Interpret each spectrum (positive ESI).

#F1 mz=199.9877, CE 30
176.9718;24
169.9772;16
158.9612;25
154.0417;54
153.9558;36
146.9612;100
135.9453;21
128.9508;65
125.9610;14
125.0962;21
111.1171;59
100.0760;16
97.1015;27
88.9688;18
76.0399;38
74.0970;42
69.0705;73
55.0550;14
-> Probably not a sample metabolite as such: iron adduct ion, FeC5H8N2O3+. (p = 0.96) The spectrum may be mixed. Elutes at 10.6 min.

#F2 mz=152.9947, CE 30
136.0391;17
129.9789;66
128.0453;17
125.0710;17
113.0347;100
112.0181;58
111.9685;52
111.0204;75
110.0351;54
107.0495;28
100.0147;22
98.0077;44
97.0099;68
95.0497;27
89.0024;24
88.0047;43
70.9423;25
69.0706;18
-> Unassigned. The spectrum may be mixed. Elutes at 10.6 min.

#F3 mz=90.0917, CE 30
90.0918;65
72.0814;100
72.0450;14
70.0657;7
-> [M+H]+ of C4H11NO, probably Dimethylethanolamine, CN(C)CCO. Likely class: Organonitrogen compounds. (p = 0.76) The spectrum may be mixed. Elutes at 10.6 min.
Chance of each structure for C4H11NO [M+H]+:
Dimethylethanolamine, CN(C)CCO: 0.76
other: 0.24
Peak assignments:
72.0814 C4H10N+ loss of H2O
90.0918 C4H12NO+ (precursor)

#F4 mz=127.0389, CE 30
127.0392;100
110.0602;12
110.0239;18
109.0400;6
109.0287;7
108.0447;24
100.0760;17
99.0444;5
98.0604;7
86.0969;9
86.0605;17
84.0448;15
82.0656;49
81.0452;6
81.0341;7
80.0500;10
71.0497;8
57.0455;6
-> Fragments with one fitting formula: 109.0287 C6H5O2+, 99.0444 C5H7O2+, 81.0452 C4H5N2+, 81.0341 C5H5O+, 71.0497 C4H7O+. The spectrum may be mixed. Elutes at 10.6 min.

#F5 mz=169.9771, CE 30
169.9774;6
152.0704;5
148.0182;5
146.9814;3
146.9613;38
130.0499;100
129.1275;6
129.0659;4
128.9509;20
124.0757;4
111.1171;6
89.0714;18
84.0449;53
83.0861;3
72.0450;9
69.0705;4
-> Probably not a sample metabolite as such: iron adduct ion, FeC4H6N2O2+. (p = 0.97). Elutes at 10.6 min.

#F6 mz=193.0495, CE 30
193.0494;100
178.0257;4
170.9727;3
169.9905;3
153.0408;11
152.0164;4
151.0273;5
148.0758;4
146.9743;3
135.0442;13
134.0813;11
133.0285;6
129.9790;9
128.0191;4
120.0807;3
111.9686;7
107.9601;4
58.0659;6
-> Mass differences fit C2H4O2 to 133.0285. Elutes at 10.7 min.

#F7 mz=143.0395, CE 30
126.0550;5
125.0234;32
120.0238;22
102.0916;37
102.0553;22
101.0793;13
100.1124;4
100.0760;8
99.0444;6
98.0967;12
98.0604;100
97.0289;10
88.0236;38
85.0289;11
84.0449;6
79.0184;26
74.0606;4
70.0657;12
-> Fragments with one fitting formula: 98.0604 C5H8NO+, 84.0449 C4H6NO+, 70.0657 C4H8N+. The spectrum may be mixed. Elutes at 10.6 min.

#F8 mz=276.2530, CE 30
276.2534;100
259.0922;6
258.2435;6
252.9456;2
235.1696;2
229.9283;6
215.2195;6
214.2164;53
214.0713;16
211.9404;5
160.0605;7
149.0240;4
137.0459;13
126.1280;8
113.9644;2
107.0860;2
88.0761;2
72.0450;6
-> Tentative composition C15H34NO3+. (p = 0.51). Elutes at 10.6 min.
Peak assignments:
72.0450 C3H6NO+
126.1280 C8H16N+
214.2164 C13H28NO+ loss of C2H6O2
258.2435 C15H32NO2+ loss of H2O
276.2534 C15H34NO3+ (precursor)

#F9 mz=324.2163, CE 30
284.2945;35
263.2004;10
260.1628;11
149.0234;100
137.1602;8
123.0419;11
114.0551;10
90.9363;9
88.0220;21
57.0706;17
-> Tentative composition C18H30NO4+. Likely class: Benzene and substituted derivatives. (p = 0.87). Elutes at 10.6 min.
Peak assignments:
57.0706 C4H9+
149.0234 C8H5O3+
263.2004 C17H27O2+ loss of CH3NO2

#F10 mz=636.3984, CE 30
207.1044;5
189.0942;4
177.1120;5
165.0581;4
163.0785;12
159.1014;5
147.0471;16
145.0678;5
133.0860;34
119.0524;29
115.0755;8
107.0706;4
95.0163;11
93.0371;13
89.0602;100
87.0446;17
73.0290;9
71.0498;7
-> Fragments with one fitting formula: 133.0860 C6H13O3+, 115.0755 C6H11O2+, 89.0602 C4H9O2+, 87.0446 C4H7O2+, 73.0290 C3H5O2+, 71.0498 C4H7O+. Elutes at 10.6 min.

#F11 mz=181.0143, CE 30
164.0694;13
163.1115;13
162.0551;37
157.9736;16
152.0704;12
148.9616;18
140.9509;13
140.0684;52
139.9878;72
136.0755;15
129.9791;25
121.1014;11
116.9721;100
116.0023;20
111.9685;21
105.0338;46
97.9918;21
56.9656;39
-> Probably not a sample metabolite as such: nickel adduct ion, NiC6H9N3+. (p = 0.59) The spectrum may be mixed. Elutes at 10.6 min.

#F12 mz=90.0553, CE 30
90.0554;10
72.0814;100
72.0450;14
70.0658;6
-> Composition C3H8NO2+; not identified further. Some main peaks are unassigned, so the spectrum may be mixed. Elutes at 10.6 min.

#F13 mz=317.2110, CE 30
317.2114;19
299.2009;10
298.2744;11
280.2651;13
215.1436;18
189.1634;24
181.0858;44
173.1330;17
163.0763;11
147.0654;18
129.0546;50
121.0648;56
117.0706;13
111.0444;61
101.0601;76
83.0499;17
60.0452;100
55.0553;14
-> Composition C20H29O3+; not identified further. (p = 1.00). Elutes at 10.7 min.
Chance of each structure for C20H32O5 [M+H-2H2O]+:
PGI2, CCCCCC(O)C=CC1C(O)CC2OC(=CCCCC(=O)O)CC21: 0.30
other: 0.70
Peak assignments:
55.0553 C4H7+
83.0499 C5H7O+
101.0601 C5H9O2+
111.0444 C6H7O2+
117.0706 C9H9+
121.0648 C8H9O+
129.0546 C6H9O3+
163.0763 C10H11O2+
173.1330 C13H17+
181.0858 C10H13O3+
189.1634 C14H21+
215.1436 C15H19O+
299.2009 C20H27O2+ loss of H2O
317.2114 C20H29O3+ (precursor)

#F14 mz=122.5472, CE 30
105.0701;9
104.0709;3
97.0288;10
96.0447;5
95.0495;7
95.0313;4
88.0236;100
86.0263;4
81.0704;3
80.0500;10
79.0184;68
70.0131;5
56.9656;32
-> Unknown. The spectrum may be mixed. Elutes at 10.7 min.

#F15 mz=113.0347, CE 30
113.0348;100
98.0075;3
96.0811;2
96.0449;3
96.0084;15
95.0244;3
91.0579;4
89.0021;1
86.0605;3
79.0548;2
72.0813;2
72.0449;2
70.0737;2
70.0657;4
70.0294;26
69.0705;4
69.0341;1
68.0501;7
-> [M+H]+ of C4H4N2O2; a weak lead is Uracil, O=c1cc[nH]c(=O)[nH]1 or something close to it. (p = 0.66). Elutes at 10.6 min.
Chance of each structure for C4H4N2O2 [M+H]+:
Uracil, O=c1cc[nH]c(=O)[nH]1: 0.39
other: 0.61
Peak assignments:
70.0294 C3H4NO+ loss of HNCO
95.0244 C4H3N2O+ loss of H2O
96.0084 C4H2NO2+ loss of NH3
113.0348 C4H5N2O2+ (precursor)

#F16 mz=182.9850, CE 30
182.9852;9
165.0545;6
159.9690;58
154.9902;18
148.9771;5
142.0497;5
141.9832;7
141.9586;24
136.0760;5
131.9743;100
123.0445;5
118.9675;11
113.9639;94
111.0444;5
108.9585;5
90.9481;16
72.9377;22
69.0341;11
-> Likely inorganic or metal-containing ion. (p = 0.80). Elutes at 10.6 min.

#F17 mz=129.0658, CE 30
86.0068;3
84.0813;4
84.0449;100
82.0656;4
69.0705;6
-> [M+H-H2O]+ of C5H10N2O3, probably Glutamine, NC(=O)CCC(N)C(=O)O. Likely class: Carboxylic acids and derivatives. (p = 0.85) The spectrum may be mixed. Elutes at 10.6 min.
Chance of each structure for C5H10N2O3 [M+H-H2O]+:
Glutamine, NC(=O)CCC(N)C(=O)O: 0.85
other: 0.15
Peak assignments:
84.0449 C4H6NO+ loss of CH3NO

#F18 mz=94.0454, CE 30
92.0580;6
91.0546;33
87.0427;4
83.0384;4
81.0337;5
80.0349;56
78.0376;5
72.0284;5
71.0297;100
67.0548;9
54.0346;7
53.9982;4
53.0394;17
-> No annotation. Elutes at 10.6 min.

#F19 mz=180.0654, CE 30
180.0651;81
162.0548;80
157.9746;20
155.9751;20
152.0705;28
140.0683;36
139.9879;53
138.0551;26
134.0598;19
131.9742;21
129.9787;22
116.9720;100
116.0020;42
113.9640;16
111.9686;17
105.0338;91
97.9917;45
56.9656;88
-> Tentative composition C9H10NO3+. The spectrum may be mixed. Elutes at 10.6 min.

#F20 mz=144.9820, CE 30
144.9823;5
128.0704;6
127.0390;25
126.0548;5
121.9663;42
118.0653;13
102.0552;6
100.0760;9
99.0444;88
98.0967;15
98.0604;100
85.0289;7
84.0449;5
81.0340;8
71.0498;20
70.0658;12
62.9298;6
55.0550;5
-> Unassigned. The spectrum may be mixed. Elutes at 10.6 min.

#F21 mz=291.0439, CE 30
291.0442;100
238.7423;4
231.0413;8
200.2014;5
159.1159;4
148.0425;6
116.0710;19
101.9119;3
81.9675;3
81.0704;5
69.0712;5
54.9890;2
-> Fragments with one fitting formula: 81.0704 C6H9+. Formula candidates: C13H11N2O4S+ (47% of fragment height). Elutes at 10.6 min.

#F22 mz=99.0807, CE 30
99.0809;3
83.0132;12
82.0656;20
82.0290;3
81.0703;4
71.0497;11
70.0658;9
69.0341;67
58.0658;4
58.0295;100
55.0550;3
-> Tentative composition C6H11O+. Some main peaks are unassigned, so the spectrum may be mixed. The spectrum may be mixed. Elutes at 10.6 min.

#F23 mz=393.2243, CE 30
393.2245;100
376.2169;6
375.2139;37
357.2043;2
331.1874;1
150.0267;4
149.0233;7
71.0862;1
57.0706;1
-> [M+Na]+ of C20H34O6; best candidate, uncertain: 6-keto-PGF1a, CCCCCC(O)C=CC1C(O)CC(O)C1CC(=O)CCCCC(=O)O. Likely class: Fatty Acyls. (p = 0.63). Elutes at 10.7 min.
Chance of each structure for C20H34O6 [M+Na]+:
6-keto-PGF1a, CCCCCC(O)C=CC1C(O)CC(O)C1CC(=O)CCCCC(=O)O: 0.63
TXB2, CCCCCC(O)C=CC1OC(O)CC(O)C1CC=CCCCC(=O)O: 0.12
19R-Hydroxy-PGE1, CC(O)CCCC(O)C=CC1C(O)CC(=O)C1CCCCCCC(=O)O: 0.06
other: 0.19
Peak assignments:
149.0233 C8H5O3+
375.2139 C20H32NaO5+ loss of H2O
393.2245 C20H34NaO6+ (precursor)

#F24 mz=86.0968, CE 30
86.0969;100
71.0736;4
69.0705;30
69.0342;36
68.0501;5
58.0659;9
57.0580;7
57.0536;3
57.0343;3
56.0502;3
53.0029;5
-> C5H12N+; most likely C5H11N as [M+H]+. No structure assigned. Elutes at 10.7 min.

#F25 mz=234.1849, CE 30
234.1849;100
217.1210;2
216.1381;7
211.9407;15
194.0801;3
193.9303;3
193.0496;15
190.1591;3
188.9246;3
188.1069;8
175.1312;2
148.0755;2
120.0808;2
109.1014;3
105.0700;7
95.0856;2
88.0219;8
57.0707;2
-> Fragments with one fitting formula: 120.0808 C8H10N+, 109.1014 C8H13+, 105.0700 C8H9+, 95.0856 C7H11+. Elutes at 10.7 min.

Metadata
Sample origin: Mus musculus
Mass spectrometer: Thermo Q Exactive Orbitrap
This injection: material: kidney; time: day 21 after surgery; strain: C57BL/6; method: positive mode; treatment: sham surgery
Dataset: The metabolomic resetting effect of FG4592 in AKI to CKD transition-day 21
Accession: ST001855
